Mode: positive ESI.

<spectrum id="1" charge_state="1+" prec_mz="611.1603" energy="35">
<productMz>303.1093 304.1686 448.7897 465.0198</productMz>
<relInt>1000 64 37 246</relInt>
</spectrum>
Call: Ion formula C27H31O16+; adduct and structure open. This scan alone may not settle the call. Observed at 42.3 min.

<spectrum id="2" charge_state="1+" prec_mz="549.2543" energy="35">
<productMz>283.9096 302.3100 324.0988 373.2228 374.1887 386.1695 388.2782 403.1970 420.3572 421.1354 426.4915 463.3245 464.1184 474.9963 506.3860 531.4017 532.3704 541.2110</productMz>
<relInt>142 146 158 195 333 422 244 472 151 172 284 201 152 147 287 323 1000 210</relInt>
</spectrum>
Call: Mass differences fit C6H10O4 to 403.1970, C6H8O6 to 373.2228. No confident formula. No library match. Observed at 42.5 min.

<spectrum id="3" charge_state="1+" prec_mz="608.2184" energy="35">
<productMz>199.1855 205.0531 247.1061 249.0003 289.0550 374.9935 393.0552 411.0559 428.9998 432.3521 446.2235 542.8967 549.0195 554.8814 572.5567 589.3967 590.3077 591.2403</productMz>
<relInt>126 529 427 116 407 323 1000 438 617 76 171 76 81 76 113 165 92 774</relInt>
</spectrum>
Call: Ion formula probably C25H38NO16+. Observed at 42.7 min.

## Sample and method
Listed for the study as a whole: Petroselinum crispum, blank sample
MS platform: LTQ-FT (Thermo Fisher Scientific)
Sample: cultivar: Paramount; treatment: cultivation shelf grown; organism: Petroselinum crispum; tissue: shoot
Title: LC-MS analysis of parsley
